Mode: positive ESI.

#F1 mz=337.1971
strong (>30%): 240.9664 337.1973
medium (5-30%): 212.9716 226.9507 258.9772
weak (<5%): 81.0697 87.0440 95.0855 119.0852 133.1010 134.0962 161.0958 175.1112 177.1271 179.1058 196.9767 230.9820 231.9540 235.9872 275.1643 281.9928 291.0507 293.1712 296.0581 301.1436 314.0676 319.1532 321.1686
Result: Ion formula probably C15H25N6O3+. A better scan would help confirm this. It comes off at 4.4 min.

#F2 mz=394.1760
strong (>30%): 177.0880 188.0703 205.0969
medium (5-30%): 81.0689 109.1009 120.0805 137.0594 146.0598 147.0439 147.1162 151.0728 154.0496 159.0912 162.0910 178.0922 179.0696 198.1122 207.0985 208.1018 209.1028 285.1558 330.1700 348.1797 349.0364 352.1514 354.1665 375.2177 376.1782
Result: Low-mass fragments fit 159.0912 C10H11N2+, 154.0496 C7H8NO3+, 147.1162 C11H15+, 120.0805 C8H10N+, 109.1009 C8H13+. It comes off at 4.4 min.

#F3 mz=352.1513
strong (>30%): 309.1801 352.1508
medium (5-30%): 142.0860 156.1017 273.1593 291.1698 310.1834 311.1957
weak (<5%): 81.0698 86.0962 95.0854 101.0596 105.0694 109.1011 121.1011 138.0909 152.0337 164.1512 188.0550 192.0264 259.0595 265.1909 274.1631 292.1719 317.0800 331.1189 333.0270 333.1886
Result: Ion formula probably C19H23NNaO4+. It comes off at 4.5 min.

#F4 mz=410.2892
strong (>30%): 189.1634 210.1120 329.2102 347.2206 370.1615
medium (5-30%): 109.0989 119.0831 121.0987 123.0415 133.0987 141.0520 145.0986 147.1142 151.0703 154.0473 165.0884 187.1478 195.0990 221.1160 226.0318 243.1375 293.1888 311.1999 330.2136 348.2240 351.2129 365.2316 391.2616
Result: Ion formula probably C23H40NO5+. A better scan would help confirm this. Confidence 0.76. It comes off at 4.5 min.
Peak formulas, by exact mass: 365.2316 = C21H33O5+ | 347.2206 = C21H31O4+ | 329.2102 = C21H29O3+ | 311.1999 = C21H27O2+ | 293.1888 = C21H25O+ | 221.1160 = C13H17O3+ | 210.1120 = C11H16NO3+ | 189.1634 = C14H21+ | 187.1478 = C14H19+
Ranked candidates for C23H36O5 [M+NH4]+: 20,22-dihydrodigoxigenin, CC12CCC(O)CC1CCC1C2CC(O)C2(C)C(C3COC(=O)C3)CCC12O: 0.10 | not listed: 0.90

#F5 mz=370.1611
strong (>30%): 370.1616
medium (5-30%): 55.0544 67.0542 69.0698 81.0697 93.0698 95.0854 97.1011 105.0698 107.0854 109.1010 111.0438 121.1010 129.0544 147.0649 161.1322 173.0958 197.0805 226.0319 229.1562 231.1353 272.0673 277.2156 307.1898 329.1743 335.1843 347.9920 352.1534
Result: Low-mass fragments fit 161.1322 C12H17+, 147.0649 C6H11O4+, 129.0544 C6H9O3+, 121.1010 C9H13+, 111.0438 C6H7O2+, 109.1010 C8H13+, 107.0854 C8H11+, 105.0698 C8H9+, 97.1011 C7H13+, 95.0854 C7H11+, 93.0698 C7H9+, 81.0697 C6H9+, 69.0698 C5H9+, 67.0542 C5H7+, 55.0544 C4H7+. It comes off at 4.5 min.

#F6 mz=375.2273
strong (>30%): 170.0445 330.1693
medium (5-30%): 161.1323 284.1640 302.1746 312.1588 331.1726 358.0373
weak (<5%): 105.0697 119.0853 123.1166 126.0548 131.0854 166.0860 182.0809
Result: Mass differences fit C2H7N to 330.1693, C3H9NO2 to 284.1640. Low-mass fragments fit 170.0445 C7H8NO4+, 161.1323 C12H17+. Candidate ion formulas, none certain: C21H31N2O4+ 0.46. It comes off at 4.6 min.

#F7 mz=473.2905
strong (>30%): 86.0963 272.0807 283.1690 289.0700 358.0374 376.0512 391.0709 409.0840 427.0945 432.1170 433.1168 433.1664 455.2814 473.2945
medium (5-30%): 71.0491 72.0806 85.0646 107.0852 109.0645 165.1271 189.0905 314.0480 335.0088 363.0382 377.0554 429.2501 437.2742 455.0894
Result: Mass differences fit H2O to 455.2814. Low-mass fragments fit 165.1271 C11H17O+, 109.0645 C7H9O+, 107.0852 C8H11+, 86.0963 C5H12N+, 85.0646 C5H9O+, 72.0806 C4H10N+, 71.0491 C4H7O+. It comes off at 4.8 min.

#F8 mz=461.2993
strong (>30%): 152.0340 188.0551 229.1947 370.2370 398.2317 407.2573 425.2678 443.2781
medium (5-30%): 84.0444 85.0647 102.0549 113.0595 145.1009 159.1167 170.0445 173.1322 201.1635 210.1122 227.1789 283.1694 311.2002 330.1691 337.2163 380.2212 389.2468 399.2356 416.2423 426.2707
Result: Mass differences fit C2H7N to 416.2423, C3H9NO2 to 370.2370. Low-mass fragments fit 173.1322 C13H17+, 170.0445 C7H8NO4+, 159.1167 C12H15+, 145.1009 C11H13+, 113.0595 C6H9O2+, 102.0549 C4H8NO2+, 85.0647 C5H9O+, 84.0444 C4H6NO+. It comes off at 4.9 min.

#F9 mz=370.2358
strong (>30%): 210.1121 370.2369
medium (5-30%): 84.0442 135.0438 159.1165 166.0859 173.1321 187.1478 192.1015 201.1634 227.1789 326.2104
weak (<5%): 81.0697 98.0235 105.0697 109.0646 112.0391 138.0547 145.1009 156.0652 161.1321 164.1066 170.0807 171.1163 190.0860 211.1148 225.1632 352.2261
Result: C23H32NO3+; most likely C23H31NO3 as [M+H]+. No structure assigned. Confidence 0.79. It comes off at 4.9 min.
Peak formulas, by exact mass: 370.2369 = precursor | 352.2261 = C23H30NO2+ | 326.2104 = C21H28NO2+ | 227.1789 = C17H23+ | 225.1632 = C17H21+ | 210.1121 = C11H16NO3+ | 201.1634 = C15H21+ | 192.1015 = C11H14NO2+ | 190.0860 = C11H12NO2+ | 187.1478 = C14H19+ | 173.1321 = C13H17+ | 171.1163 = C13H15+ | 170.0807 = C8H12NO3+ | 166.0859 = C9H12NO2+ | 164.1066 = C10H14NO+ | 161.1321 = C12H17+ | 159.1165 = C12H15+ | 156.0652 = C7H10NO3+ | 145.1009 = C11H13+ | 138.0547 = C7H8NO2+ | 135.0438 = C8H7O2+ | 112.0391 = C5H6NO2+ | 109.0646 = C7H9O+ | 105.0697 = C8H9+ | 98.0235 = C4H4NO2+ | 84.0442 = C4H6NO+ | 81.0697 = C6H9+

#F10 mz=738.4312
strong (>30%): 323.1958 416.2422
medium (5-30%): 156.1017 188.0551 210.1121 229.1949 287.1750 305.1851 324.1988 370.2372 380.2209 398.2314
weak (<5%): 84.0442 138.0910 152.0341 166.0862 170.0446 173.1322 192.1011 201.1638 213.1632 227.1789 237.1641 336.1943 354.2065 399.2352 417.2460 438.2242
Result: Low-mass fragments fit 156.1017 C8H14NO2+. Candidate ion formulas, none certain: C41H60N3O9+ 0.16. It comes off at 5.0 min.

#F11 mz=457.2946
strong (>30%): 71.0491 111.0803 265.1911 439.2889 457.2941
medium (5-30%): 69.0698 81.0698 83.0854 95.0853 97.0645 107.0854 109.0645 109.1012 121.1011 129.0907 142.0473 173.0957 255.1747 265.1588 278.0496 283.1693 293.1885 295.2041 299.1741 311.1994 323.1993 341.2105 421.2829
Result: Ion formula probably C28H41O5+. Confidence 0.77. It comes off at 5.0 min.
Peak formulas, by exact mass: 457.2941 = precursor | 341.2105 = C22H29O3+ | 323.1993 = C22H27O2+ | 311.1994 = C21H27O2+ | 293.1885 = C21H25O+ | 283.1693 = C19H23O2+ | 265.1588 = C19H21O+ | 255.1747 = C18H23O+ | 173.0957 = C12H13O+ | 129.0907 = C7H13O2+ | 121.1011 = C9H13+ | 111.0803 = C7H11O+ | 109.1012 = C8H13+ | 109.0645 = C7H9O+ | 107.0854 = C8H11+ | 97.0645 = C6H9O+ | 95.0853 = C7H11+ | 83.0854 = C6H11+ | 81.0698 = C6H9+ | 71.0491 = C4H7O+ | 69.0698 = C5H9+

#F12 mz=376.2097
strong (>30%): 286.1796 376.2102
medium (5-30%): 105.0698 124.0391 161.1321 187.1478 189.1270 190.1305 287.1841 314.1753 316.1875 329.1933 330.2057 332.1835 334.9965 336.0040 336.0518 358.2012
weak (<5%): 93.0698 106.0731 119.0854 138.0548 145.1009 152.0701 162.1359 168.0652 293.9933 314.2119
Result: Low-mass fragments fit 168.0652 C8H10NO3+, 161.1321 C12H17+, 152.0701 C8H10NO2+, 145.1009 C11H13+, 138.0548 C7H8NO2+, 124.0391 C6H6NO2+, 119.0854 C9H11+, 105.0698 C8H9+, 93.0698 C7H9+. It comes off at 5.2 min.

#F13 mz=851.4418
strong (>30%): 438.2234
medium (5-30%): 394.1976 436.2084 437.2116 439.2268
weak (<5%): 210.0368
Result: [2M+Na]+ of C22H30N4O4; a weak lead is Tentoxin, CC(C)CC1NC(=O)C(C)N(C)C(=O)CNC(=O)C(=Cc2ccccc2)N(C)C1=O or something close to it. This ion alone may not settle the call. Confidence 0.58. It comes off at 5.2 min.

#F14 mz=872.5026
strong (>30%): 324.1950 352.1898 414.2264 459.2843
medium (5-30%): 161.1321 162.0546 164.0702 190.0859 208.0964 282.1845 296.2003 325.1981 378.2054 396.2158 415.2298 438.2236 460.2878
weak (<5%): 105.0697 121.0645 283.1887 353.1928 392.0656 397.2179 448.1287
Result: Ion formula probably C50H70N3O10+. This ion alone may not settle the call. Confidence 0.73. It comes off at 5.2 min.
Peak formulas, by exact mass: 459.2843 = C26H39N2O5+ | 438.2236 = C21H32N3O7+ | 414.2264 = C24H32NO5+ | 396.2158 = C24H30NO4+ | 378.2054 = C24H28NO3+ | 352.1898 = C22H26NO3+ | 324.1950 = C21H26NO2+ | 296.2003 = C20H26NO+ | 282.1845 = C19H24NO+ | 208.0964 = C11H14NO3+ | 190.0859 = C11H12NO2+ | 164.0702 = C9H10NO2+ | 162.0546 = C9H8NO2+ | 161.1321 = C12H17+

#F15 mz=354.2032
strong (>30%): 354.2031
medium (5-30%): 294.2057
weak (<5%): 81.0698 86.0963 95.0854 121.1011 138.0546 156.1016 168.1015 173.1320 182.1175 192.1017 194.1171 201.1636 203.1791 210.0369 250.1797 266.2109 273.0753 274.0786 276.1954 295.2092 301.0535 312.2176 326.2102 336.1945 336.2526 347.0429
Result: Low-mass fragments fit 173.1320 C13H17+, 156.1016 C8H14NO2+, 138.0546 C7H8NO2+, 121.1011 C9H13+, 95.0854 C7H11+, 86.0963 C5H12N+, 81.0698 C6H9+. It comes off at 5.4 min.

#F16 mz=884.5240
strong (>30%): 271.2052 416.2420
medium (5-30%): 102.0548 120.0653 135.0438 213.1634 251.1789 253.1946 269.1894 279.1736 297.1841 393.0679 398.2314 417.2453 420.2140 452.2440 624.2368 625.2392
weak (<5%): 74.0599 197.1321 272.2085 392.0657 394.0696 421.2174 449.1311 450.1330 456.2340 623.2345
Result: Low-mass fragments fit 120.0653 C4H10NO3+, 102.0548 C4H8NO2+. It comes off at 5.4 min.

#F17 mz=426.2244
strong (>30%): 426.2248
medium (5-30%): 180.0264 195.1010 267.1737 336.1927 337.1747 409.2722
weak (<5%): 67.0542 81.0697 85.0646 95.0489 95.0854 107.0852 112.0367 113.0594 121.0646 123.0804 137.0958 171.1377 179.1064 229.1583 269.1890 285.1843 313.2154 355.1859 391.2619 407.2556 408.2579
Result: Low-mass fragments fit 171.1377 C10H19O2+, 137.0958 C9H13O+, 123.0804 C8H11O+, 121.0646 C8H9O+, 113.0594 C6H9O2+, 107.0852 C8H11+, 95.0854 C7H11+, 95.0489 C6H7O+, 85.0646 C5H9O+, 81.0697 C6H9+, 67.0542 C5H7+. It comes off at 5.5 min.

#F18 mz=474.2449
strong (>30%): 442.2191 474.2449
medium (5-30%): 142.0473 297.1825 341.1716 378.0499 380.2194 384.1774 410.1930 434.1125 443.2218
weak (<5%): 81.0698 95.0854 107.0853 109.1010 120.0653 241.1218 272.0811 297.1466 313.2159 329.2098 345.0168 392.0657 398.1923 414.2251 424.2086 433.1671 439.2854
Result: Ion formula probably C24H37NNaO7+. Confidence 0.51. It comes off at 5.6 min.
Peak formulas, by exact mass: 474.2449 = precursor | 442.2191 = C23H33NNaO6+ | 384.1774 = C20H27NNaO5+ | 380.2194 = C22H31NNaO3+ | 341.1716 = C19H26NaO4+ | 297.1825 = C18H26NaO2+ | 142.0473 = C4H9NNaO3+

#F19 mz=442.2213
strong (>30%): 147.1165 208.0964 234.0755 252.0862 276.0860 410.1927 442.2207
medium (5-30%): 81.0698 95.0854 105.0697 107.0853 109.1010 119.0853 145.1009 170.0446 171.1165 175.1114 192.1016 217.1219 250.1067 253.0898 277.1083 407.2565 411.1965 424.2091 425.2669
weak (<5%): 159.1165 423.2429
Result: C25H32NO6+; most likely C25H31NO6 as [M+H]+. No structure assigned. Confidence 0.75. It comes off at 5.7 min.
Peak formulas, by exact mass: 442.2207 = precursor | 277.1083 = C18H15NO2+• | 276.0860 = C14H14NO5+ | 252.0862 = C12H14NO5+ | 250.1067 = C13H16NO4+ | 234.0755 = C12H12NO4+ | 217.1219 = C14H17O2+ | 208.0964 = C11H14NO3+ | 192.1016 = C11H14NO2+ | 175.1114 = C12H15O+ | 171.1165 = C13H15+ | 170.0446 = C7H8NO4+ | 159.1165 = C12H15+ | 147.1165 = C11H15+ | 145.1009 = C11H13+ | 119.0853 = C9H11+ | 109.1010 = C8H13+ | 107.0853 = C8H11+ | 105.0697 = C8H9+ | 95.0854 = C7H11+ | 81.0698 = C6H9+

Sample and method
Source: Alternaria
MS platform: Q Exactive
Preparation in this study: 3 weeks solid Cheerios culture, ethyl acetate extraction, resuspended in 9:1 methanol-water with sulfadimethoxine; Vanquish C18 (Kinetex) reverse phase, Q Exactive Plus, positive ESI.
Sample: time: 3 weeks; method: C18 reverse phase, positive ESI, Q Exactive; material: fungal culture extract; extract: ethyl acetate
Project: Chemical and Genetic Fungal Diversity
Tags: LCMS, ALTERNARIA
Repository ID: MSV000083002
